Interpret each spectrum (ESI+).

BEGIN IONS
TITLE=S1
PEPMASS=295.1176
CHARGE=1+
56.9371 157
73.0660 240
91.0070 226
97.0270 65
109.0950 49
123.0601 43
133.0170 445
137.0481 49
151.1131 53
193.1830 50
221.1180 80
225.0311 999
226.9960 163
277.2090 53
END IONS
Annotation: Likely siloxane background ion. This scan alone may not settle the call. RT 12.6 min.

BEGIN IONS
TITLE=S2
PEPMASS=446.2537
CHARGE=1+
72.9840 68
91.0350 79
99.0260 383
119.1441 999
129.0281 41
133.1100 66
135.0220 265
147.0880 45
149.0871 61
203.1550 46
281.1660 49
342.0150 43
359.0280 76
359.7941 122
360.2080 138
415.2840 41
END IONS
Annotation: Composition C25H36NO6+; not identified further. This scan alone may not settle the call. Some main peaks are unassigned, so the spectrum may be mixed. RT 12.6 min.

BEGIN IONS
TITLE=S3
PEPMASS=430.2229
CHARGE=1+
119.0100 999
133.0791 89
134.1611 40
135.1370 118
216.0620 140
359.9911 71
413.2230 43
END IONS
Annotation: Best ion formula, uncertain: C24H32NO6+. This scan alone may not settle the call. Some main peaks are unassigned, so the spectrum may be mixed. RT 12.6 min.

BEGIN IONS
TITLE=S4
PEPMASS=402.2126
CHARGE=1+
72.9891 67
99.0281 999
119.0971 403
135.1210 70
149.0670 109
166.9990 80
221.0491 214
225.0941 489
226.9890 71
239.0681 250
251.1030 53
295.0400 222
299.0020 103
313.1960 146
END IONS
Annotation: Likely siloxane background ion. This scan alone may not settle the call. RT 12.6 min.

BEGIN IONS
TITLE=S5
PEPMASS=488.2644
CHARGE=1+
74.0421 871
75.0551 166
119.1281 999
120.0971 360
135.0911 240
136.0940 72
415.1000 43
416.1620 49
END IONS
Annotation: No confident formula. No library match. RT 12.6 min.

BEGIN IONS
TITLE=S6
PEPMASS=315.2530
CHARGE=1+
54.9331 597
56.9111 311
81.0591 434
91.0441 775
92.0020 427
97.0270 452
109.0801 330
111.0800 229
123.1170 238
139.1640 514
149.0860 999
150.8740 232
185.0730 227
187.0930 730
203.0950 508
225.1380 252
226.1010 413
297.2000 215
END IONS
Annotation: Best ion formula, uncertain: C18H35O4+. Some main peaks are unassigned, so the spectrum may be mixed. RT 12.6 min.

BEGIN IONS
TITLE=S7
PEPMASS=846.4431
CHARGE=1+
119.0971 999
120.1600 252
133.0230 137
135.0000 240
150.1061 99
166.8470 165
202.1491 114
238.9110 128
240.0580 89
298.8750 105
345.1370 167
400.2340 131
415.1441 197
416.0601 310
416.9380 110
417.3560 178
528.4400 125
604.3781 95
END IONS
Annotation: Best ion formula, uncertain: C48H64NO12+. Another ion of the same compound would help confirm this. Some main peaks are unassigned, so the spectrum may be mixed. RT 12.6 min.

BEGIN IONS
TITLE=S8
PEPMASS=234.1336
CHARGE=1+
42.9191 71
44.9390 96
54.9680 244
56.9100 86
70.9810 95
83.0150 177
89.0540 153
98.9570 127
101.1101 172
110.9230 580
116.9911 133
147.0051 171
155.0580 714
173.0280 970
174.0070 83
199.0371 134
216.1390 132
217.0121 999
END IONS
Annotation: Best ion formula, uncertain: C10H20NO5+. Some main peaks are unassigned, so the spectrum may be mixed. RT 12.6 min.

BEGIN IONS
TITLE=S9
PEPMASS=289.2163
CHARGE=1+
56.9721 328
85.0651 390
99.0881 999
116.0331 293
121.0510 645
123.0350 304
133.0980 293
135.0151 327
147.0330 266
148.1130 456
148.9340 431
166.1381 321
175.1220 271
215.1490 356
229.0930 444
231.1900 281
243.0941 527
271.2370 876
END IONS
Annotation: Best ion formula, uncertain: C19H29O2+. Some main peaks are unassigned, so the spectrum may be mixed. RT 12.6 min.

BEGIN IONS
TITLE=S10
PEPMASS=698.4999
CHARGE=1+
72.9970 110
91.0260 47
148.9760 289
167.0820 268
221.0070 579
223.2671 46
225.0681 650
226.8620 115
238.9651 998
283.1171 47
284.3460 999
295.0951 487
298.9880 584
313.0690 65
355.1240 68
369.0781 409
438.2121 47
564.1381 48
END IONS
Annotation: Likely siloxane background ion. This scan alone may not settle the call. RT 12.6 min.

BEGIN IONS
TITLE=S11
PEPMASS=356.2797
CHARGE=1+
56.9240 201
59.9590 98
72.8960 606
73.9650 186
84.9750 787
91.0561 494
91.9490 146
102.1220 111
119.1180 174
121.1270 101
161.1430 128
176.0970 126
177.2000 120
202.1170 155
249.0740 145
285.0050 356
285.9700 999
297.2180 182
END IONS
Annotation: Best ion formula, uncertain: C20H38NO4+. This scan alone may not settle the call. Some main peaks are unassigned, so the spectrum may be mixed. RT 12.6 min.

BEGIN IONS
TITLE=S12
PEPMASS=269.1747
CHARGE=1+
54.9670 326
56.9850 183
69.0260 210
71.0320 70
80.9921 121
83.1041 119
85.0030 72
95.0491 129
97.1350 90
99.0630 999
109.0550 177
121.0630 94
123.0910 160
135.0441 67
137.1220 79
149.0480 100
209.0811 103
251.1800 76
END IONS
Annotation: Best ion formula, uncertain: C15H25O4+. This scan alone may not settle the call. Some main peaks are unassigned, so the spectrum may be mixed. RT 12.6 min.

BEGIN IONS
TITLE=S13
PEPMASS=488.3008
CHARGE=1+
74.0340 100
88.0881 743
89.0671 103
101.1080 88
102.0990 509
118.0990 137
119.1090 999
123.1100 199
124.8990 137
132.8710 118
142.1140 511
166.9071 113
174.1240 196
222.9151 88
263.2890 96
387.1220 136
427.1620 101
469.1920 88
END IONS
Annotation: Best ion formula, uncertain: C28H42NO6+. This scan alone may not settle the call. RT 12.6 min.

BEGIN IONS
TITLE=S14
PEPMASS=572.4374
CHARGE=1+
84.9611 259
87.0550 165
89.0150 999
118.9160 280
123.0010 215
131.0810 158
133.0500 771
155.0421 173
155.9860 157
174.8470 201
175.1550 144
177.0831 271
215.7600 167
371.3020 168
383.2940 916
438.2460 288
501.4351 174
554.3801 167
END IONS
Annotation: No confident formula. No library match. RT 12.6 min.

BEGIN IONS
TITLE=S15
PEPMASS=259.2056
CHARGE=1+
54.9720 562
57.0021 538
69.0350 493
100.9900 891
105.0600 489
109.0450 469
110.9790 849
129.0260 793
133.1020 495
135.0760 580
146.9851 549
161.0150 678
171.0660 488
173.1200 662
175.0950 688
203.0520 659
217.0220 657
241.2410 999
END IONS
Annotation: Best ion formula, uncertain: C18H27O+. Some main peaks are unassigned, so the spectrum may be mixed. RT 12.6 min.

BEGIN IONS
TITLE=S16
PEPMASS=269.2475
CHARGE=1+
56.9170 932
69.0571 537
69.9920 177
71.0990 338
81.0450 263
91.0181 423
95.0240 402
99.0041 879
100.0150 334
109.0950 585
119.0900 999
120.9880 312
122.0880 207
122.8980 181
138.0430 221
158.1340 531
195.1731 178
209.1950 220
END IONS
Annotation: No confident formula. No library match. RT 12.6 min.

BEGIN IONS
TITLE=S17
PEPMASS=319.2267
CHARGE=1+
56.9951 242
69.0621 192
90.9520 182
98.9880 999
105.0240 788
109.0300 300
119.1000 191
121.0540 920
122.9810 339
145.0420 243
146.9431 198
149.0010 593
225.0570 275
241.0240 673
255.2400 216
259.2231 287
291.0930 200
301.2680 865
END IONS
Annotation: Best ion formula, uncertain: C20H31O3+. Some main peaks are unassigned, so the spectrum may be mixed. RT 12.6 min.

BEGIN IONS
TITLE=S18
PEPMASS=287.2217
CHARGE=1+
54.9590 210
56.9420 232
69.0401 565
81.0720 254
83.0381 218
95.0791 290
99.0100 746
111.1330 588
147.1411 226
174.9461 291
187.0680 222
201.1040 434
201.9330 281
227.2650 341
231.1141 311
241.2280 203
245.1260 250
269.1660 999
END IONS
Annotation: Best ion formula, uncertain: C16H31O4+. Some main peaks are unassigned, so the spectrum may be mixed. RT 12.6 min.

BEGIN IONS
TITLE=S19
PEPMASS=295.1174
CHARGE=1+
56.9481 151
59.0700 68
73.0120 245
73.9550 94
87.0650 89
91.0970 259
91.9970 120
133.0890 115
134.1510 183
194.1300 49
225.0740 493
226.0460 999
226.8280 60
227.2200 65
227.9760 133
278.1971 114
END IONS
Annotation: Likely siloxane background ion. This scan alone may not settle the call. RT 12.6 min.

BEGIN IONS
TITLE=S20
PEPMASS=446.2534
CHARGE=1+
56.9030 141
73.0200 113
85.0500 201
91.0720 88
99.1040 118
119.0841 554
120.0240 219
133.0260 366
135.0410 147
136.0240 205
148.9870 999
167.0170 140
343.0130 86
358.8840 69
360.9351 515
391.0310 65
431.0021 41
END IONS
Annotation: Composition C25H36NO6+; not identified further. This scan alone may not settle the call. Some main peaks are unassigned, so the spectrum may be mixed. RT 12.6 min.

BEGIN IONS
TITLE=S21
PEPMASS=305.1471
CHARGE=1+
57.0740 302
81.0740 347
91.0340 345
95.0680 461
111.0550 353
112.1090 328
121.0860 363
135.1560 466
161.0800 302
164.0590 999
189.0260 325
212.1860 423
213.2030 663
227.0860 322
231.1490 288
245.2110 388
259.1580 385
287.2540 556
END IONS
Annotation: Best ion formula, uncertain: C14H22N2NaO4+. Another ion of the same compound would help confirm this. RT 12.6 min.

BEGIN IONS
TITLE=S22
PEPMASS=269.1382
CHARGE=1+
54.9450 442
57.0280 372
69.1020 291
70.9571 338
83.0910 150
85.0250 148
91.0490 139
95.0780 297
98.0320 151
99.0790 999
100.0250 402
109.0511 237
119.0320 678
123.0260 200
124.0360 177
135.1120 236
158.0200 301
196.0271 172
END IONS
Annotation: No confident formula. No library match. RT 12.6 min.

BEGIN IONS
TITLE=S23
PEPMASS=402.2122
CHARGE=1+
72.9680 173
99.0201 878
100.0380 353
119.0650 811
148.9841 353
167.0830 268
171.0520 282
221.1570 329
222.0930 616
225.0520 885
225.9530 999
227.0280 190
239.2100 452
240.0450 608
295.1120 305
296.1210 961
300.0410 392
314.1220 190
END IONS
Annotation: Likely siloxane background ion. This scan alone may not settle the call. RT 12.6 min.

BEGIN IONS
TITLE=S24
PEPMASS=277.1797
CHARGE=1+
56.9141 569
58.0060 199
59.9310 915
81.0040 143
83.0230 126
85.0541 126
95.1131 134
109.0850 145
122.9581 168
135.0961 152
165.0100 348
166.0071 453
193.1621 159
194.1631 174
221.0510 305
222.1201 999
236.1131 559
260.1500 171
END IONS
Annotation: Best ion formula, uncertain: C17H25O3+. Another ion of the same compound would help confirm this. Some main peaks are unassigned, so the spectrum may be mixed. RT 12.6 min.

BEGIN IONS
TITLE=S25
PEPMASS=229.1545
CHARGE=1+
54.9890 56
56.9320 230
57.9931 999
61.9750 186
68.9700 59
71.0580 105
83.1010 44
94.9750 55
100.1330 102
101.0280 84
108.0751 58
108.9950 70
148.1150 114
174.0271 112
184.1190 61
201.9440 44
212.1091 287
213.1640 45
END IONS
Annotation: Best ion formula, uncertain: C11H21N2O3+. This scan alone may not settle the call. RT 12.6 min.

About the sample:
Source: Homo sapiens
Acquired on: Orbitrap Eclipse
Preparation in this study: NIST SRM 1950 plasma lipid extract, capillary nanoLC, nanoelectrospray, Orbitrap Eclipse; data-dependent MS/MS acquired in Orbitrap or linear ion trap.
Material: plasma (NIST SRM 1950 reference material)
Method: MS/MS in quadrupole linear ion trap
Data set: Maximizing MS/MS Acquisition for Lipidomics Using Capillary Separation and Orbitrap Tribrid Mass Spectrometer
